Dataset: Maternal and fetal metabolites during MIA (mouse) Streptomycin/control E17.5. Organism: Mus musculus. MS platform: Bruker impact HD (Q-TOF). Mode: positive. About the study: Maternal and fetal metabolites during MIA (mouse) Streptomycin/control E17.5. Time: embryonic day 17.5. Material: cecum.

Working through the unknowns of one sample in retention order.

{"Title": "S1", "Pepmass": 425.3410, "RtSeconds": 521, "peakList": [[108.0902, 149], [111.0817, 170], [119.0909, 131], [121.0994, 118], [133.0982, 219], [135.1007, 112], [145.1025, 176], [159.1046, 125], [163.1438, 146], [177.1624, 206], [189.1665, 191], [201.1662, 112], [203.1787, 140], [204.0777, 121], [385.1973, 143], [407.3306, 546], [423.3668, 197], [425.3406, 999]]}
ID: Composition C29H45O2+; not identified further.

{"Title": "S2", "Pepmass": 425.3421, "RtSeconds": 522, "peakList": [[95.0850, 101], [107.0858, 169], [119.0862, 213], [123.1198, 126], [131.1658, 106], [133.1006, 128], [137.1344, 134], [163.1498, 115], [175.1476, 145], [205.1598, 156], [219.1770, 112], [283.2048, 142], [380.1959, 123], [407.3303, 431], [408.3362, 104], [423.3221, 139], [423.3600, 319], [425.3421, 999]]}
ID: Composition C29H45O2+; not identified further.

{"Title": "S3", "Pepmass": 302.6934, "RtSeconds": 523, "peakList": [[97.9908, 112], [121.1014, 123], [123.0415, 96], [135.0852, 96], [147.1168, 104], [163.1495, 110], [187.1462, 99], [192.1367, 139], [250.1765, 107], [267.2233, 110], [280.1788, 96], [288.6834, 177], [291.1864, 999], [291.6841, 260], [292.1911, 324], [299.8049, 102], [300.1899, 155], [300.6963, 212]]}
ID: Unassigned.

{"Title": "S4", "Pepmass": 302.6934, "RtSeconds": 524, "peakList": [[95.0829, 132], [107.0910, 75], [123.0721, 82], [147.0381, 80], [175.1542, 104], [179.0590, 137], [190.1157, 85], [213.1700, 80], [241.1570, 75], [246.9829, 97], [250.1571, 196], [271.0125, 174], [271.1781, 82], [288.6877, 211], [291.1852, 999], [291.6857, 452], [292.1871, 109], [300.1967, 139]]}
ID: Not annotated.

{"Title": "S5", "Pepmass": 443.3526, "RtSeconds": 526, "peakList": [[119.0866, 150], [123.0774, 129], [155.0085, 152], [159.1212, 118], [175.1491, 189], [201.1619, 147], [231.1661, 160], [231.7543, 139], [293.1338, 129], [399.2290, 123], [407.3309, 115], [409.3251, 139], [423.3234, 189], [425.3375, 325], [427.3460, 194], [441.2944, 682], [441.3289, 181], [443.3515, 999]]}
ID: Composition C29H47O3+; not identified further.

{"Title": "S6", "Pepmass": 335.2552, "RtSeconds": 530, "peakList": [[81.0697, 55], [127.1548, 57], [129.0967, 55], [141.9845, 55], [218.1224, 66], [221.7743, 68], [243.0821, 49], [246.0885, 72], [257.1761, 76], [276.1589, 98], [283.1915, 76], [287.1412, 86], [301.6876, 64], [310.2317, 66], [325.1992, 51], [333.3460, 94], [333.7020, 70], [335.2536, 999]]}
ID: Composition C19H36NaO3+; not identified further. Another ion of the same compound would help confirm this.

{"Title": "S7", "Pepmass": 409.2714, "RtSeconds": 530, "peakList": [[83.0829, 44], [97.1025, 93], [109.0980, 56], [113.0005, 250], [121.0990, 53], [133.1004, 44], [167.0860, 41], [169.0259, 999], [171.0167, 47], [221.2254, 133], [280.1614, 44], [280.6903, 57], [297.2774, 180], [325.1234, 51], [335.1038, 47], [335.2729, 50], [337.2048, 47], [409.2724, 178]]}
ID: Ranked ion formulas (unconfirmed): C25H38NaO3+ 0.08. Small ions: 97.1025 C7H13+.

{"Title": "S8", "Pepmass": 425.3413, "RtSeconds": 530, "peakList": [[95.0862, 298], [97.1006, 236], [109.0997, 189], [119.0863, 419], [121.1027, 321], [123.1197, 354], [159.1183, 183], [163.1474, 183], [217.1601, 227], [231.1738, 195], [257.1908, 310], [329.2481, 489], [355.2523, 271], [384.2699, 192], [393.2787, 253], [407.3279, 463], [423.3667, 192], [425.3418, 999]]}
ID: Composition C29H45O2+; not identified further.

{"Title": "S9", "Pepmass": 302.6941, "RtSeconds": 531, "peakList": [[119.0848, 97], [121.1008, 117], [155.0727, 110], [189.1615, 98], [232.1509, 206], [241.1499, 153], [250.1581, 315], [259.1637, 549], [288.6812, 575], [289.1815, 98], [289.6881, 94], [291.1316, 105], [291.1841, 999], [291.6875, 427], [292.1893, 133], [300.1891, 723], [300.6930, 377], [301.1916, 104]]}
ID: Unassigned.

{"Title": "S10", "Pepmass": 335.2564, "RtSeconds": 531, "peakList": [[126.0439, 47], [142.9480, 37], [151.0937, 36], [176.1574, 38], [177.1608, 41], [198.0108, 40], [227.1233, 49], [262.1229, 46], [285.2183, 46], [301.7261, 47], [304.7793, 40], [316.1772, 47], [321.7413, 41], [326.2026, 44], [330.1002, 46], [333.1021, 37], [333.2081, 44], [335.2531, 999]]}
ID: Composition C19H36NaO3+; not identified further. Another ion of the same compound would help confirm this.

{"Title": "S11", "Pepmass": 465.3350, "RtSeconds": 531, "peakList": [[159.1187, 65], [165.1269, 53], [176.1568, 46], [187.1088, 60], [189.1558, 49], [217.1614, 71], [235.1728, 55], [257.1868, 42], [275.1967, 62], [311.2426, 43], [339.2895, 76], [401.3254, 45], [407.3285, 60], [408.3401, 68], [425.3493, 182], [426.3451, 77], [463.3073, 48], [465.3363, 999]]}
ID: Composition C29H46NaO3+; not identified further. Another ion of the same compound would help confirm this.

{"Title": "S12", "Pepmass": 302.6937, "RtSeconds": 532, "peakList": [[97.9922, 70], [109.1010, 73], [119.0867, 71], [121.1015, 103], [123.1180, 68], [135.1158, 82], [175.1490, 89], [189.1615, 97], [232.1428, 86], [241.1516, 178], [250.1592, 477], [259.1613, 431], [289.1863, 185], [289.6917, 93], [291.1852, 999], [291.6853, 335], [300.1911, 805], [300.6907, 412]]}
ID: No confident match or formula.

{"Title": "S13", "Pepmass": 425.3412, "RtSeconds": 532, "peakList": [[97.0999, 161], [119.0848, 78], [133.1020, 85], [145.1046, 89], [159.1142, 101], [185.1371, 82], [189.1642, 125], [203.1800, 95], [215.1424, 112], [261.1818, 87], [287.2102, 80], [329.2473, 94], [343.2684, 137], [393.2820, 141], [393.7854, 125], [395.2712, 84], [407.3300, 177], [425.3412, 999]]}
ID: Composition C29H45O2+; not identified further.

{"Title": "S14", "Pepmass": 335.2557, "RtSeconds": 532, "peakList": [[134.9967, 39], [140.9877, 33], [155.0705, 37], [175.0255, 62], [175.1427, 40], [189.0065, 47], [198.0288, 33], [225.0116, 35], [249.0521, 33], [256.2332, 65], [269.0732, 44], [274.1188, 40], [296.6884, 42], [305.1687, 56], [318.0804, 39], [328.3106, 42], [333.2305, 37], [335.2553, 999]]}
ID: Composition C19H36NaO3+; not identified further. Another ion of the same compound would help confirm this.

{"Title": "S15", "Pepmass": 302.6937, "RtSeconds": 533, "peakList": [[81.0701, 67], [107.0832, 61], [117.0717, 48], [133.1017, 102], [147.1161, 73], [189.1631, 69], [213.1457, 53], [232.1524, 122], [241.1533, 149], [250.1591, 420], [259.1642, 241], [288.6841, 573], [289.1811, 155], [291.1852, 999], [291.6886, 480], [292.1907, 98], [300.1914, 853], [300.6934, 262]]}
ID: Small ions: 81.0701 C6H9+.

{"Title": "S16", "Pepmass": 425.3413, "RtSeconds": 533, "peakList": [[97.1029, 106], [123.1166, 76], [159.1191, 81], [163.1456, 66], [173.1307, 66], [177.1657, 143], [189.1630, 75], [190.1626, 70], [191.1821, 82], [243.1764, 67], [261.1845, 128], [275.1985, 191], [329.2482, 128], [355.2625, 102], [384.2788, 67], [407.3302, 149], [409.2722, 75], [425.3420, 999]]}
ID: Composition C29H45O2+; not identified further.

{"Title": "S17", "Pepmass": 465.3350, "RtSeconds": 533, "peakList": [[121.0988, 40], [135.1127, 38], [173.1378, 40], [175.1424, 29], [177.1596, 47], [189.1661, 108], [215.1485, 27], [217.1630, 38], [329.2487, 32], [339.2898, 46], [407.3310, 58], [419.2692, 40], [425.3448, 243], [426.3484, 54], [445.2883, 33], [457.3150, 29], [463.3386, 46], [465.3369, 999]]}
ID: Tentative composition C29H46NaO3+.

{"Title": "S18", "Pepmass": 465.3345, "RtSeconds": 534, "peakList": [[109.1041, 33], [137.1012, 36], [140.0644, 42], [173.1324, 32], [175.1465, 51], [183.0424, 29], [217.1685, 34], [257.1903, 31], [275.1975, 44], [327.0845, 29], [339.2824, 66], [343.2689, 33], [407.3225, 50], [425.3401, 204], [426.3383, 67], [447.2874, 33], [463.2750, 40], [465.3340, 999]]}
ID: Composition C29H46NaO3+; not identified further. Another ion of the same compound would help confirm this.

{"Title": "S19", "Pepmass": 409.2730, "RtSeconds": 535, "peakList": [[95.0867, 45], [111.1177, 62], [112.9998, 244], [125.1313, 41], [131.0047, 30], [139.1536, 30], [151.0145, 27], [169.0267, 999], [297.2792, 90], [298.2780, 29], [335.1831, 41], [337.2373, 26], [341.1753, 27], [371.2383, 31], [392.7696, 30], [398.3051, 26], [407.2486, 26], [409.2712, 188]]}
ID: Tentative composition C20H42O6P+.
Assigned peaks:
  m/z 409.2712 C20H42O6P+ (precursor)
  m/z 297.2792 C19H37O2+
  m/z 169.0267 C4H10O5P+
  m/z 125.1313 C9H17+
  m/z 112.9998 CH6O4P+
  m/z 111.1177 C8H15+
  m/z 95.0867 C7H11+
Chance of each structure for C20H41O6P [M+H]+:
  CCCCCCCCCCCCCCCC1OCC(COP(=O)(O)OC)O1 (in silico): 16%
  other: 84%

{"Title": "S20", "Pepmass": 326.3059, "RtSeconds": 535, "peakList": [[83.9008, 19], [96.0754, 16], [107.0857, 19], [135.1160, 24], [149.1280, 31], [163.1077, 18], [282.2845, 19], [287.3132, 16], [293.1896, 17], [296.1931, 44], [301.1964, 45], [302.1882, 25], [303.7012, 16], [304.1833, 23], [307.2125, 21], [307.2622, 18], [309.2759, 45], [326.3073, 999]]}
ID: Tentative composition C20H40NO2+.

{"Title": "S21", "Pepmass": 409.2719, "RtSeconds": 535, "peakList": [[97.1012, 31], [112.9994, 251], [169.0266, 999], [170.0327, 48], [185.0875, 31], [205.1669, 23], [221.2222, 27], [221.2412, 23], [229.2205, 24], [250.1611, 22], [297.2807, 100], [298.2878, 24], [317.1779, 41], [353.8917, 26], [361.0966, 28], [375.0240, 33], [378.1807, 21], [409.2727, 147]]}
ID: Tentative composition C20H42O6P+.
Assigned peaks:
  m/z 409.2727 C20H42O6P+ (precursor)
  m/z 297.2807 C19H37O2+
  m/z 169.0266 C4H10O5P+
  m/z 112.9994 CH6O4P+
Chance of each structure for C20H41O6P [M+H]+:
  CCCCCCCCCCCCCCCC1OCC(COP(=O)(O)OC)O1 (in silico): 16%
  other: 84%

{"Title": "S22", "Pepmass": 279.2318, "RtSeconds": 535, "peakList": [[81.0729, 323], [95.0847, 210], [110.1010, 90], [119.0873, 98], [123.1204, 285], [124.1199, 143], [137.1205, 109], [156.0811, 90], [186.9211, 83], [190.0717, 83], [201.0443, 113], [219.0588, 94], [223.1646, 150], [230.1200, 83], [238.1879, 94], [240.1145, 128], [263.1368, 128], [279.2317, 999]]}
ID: Tentative composition C18H31O2+.

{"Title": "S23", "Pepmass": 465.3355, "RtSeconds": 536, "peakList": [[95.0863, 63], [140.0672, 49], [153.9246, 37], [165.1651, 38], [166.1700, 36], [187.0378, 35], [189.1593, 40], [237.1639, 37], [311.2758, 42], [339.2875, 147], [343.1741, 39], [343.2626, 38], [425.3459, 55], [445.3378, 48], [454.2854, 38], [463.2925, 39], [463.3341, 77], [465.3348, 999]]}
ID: Composition C29H46NaO3+; not identified further. Another ion of the same compound would help confirm this.

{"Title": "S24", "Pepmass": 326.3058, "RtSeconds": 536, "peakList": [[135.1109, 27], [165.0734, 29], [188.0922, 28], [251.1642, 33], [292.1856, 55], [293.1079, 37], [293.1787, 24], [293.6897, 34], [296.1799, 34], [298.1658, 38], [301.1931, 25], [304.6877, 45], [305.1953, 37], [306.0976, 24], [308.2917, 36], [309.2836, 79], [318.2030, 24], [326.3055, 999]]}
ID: Composition C20H40NO2+; not identified further.

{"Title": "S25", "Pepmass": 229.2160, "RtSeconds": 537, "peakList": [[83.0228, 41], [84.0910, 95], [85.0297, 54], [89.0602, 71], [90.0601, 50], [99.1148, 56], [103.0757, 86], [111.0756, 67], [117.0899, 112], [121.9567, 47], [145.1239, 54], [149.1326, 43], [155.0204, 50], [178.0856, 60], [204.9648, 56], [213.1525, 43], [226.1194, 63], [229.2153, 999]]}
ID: Likely formula C14H28O2 ([M+H]+, ion C14H29O2+).
